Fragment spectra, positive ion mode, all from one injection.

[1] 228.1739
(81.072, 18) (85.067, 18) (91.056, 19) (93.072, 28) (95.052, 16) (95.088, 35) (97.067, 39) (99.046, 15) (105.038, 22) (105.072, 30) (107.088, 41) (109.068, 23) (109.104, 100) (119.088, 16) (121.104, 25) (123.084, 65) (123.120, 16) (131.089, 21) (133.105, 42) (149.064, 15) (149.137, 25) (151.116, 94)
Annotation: Fragments with one fitting formula: 97.067 C6H9O+, 95.088 C7H11+. No confident formula. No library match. Observed at 3.3 min.

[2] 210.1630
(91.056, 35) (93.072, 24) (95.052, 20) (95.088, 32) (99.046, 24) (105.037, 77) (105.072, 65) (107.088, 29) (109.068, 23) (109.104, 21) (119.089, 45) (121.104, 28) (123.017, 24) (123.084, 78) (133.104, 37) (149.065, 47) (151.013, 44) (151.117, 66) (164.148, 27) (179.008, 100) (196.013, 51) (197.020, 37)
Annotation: Fragments with one fitting formula: 93.072 C7H9+. No confident formula. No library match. Observed at 3.4 min.

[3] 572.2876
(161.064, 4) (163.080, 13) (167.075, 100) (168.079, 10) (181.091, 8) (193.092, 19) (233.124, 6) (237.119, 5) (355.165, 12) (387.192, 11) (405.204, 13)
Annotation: Formula candidates: C28H46NO9S+ (score 0.15, explains 100%). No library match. Observed at 3.4 min.

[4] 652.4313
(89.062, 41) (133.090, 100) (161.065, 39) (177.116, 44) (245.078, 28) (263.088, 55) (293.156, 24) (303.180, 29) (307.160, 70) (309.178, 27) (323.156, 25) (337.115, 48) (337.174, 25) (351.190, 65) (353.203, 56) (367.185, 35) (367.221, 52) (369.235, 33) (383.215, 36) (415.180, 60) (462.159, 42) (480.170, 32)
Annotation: Ion formula probably C32H62NO12+. The call may need more than this one scan. Observed at 3.5 min.
Peak assignments: 415.180: C16H31O12+; 337.115: C13H21O10+; 303.180: C15H27O6+; 293.156: C20H21O2+; 263.088: C21H11+

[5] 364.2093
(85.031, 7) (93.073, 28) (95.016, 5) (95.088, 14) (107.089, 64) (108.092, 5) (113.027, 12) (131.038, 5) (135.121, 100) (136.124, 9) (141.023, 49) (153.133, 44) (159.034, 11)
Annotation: Ion formula probably C18H31NNaO5+. This ion alone may not settle the call. Much of the strong signal is not assigned to this ion. Observed at 3.6 min.

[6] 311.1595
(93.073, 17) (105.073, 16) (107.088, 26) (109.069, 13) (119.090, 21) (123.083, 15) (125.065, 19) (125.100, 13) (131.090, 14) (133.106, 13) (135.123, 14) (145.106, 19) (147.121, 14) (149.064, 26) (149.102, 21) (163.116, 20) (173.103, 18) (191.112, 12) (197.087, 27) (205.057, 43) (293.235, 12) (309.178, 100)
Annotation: Ion formula probably C13H24N2NaO5+. This ion alone may not settle the call. Much of the strong signal is not assigned to this ion. Observed at 3.6 min.

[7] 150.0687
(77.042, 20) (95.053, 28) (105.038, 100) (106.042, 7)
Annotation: Formula candidates: C4H12N3OS+ (score 0.08, explains 63%). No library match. Observed at 3.7 min.

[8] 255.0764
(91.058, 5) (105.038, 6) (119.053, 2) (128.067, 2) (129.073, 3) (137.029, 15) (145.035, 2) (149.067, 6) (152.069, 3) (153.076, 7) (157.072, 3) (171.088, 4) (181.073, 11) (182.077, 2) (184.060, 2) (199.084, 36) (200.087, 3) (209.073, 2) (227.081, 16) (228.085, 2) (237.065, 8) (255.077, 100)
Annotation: Precursor loses H2O to 237.065, CO to 227.081. No confident formula. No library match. Observed at 3.9 min.

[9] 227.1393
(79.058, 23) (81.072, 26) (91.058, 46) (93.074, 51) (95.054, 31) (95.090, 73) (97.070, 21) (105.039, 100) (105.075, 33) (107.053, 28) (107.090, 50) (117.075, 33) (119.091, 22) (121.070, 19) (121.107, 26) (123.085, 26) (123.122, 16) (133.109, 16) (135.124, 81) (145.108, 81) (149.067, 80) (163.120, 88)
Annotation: Ion formula probably C11H19N2O3+. The call may need more than this one scan. Much of the strong signal is not assigned to this ion. Observed at 4.1 min.

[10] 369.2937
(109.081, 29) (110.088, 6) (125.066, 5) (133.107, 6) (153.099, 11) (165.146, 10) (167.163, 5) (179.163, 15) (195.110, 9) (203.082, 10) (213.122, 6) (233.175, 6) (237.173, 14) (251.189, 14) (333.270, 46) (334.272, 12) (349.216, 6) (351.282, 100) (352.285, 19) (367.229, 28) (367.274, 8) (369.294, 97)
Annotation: Precursor loses H2O to 351.282, 2 H2O to 333.270. No confident formula. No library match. Observed at 4.1 min.

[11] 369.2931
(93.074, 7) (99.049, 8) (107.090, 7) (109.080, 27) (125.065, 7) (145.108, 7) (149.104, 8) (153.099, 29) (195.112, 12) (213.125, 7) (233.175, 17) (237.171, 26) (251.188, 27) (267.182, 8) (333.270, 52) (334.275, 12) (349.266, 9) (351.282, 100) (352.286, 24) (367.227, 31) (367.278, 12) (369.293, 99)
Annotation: Precursor loses H2O to 351.282, 2 H2O to 333.270. No confident formula. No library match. Observed at 4.1 min.

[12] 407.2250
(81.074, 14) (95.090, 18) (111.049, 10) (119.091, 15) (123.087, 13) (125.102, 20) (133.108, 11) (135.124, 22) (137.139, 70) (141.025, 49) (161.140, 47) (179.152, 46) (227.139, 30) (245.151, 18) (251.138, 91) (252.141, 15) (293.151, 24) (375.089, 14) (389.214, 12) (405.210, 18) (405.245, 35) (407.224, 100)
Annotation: Precursor loses H2O to 389.214. Fragments with one fitting formula: 161.140 C6H17N4O+. No confident formula. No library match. Observed at 4.2 min.

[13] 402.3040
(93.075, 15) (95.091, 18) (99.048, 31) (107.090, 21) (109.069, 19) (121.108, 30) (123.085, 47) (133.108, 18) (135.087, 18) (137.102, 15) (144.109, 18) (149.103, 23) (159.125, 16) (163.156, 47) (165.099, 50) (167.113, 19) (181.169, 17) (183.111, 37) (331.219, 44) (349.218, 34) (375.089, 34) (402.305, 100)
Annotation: Fragments with one fitting formula: 163.156 C6H19N4O+. No confident formula. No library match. Observed at 4.2 min.

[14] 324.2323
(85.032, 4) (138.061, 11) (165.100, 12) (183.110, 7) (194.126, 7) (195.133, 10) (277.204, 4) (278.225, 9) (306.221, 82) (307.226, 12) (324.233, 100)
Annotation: Precursor loses H2O to 306.221, CH2O2 to 278.225. Formula candidates: C17H30N3O3+ (score 0.11, explains 44%). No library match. Observed at 4.2 min.

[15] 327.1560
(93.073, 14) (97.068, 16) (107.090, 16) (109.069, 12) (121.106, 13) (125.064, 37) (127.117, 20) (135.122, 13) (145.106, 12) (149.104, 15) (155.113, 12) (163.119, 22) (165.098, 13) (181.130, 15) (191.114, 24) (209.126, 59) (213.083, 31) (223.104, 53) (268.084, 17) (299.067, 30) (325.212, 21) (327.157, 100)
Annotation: Precursor loses C3H9N to 268.084. No confident formula. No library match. Observed at 4.4 min.

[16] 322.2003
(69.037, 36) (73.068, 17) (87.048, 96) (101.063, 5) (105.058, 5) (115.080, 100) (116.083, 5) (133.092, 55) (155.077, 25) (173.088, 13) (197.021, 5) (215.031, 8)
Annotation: Ion formula probably C16H29NNaO4+. This ion alone may not settle the call. Much of the strong signal is not assigned to this ion. Observed at 4.4 min.

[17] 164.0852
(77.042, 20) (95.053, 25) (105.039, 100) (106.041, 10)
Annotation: Formula candidates: C5H14N3OS+ (score 0.24, explains 62%). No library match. Observed at 4.5 min.

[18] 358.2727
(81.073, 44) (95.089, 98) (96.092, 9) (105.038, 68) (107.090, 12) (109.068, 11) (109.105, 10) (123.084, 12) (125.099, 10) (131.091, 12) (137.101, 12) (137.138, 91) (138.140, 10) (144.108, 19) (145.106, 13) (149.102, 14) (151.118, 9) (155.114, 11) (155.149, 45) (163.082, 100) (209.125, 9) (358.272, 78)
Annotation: The ion is C21H37NNaO2+. This ion alone may not settle the call. Much of the strong signal is not assigned to this ion. Observed at 4.6 min.

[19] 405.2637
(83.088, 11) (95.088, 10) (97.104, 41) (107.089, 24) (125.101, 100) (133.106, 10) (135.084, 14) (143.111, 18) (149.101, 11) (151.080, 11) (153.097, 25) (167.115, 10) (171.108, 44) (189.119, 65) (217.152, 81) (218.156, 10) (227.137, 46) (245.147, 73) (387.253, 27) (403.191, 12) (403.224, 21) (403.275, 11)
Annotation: Ion formula probably C24H37O5+. A better scan would help confirm this. Much of the strong signal is not assigned to this ion. Observed at 4.6 min.

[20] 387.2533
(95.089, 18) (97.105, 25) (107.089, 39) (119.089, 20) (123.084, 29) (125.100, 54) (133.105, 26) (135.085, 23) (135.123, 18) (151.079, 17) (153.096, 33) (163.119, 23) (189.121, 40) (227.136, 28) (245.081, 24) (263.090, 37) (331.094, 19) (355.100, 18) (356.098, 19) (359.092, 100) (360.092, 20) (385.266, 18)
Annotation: Ion formula probably C24H35O4+. A better scan would help confirm this. Much of the strong signal is not assigned to this ion. Observed at 4.6 min.

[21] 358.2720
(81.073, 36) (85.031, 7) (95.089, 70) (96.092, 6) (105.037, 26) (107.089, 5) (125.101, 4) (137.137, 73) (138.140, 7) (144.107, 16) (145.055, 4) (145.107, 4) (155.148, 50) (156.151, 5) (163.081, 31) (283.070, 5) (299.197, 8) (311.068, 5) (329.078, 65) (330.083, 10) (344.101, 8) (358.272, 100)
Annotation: Ion formula probably C21H37NNaO2+. This ion alone may not settle the call. Much of the strong signal is not assigned to this ion. Observed at 4.7 min.

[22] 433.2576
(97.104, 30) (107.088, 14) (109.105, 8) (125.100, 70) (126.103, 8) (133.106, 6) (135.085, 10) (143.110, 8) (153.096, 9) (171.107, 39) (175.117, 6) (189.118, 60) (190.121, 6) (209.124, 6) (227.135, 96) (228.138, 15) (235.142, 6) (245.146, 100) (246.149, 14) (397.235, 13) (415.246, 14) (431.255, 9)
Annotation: Precursor loses H2O to 415.246, 2 H2O to 397.235. No confident formula. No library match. Observed at 4.8 min.

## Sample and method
Sample origin: Homo sapiens
MS platform: impact
Preparation in this study: C18 reversed-phase UHPLC on a Bruker Maxis Impact, positive polarity LC-MS/MS. Solvent blanks, standard mixes and swab blanks run alongside samples.
Material: Stool
Method: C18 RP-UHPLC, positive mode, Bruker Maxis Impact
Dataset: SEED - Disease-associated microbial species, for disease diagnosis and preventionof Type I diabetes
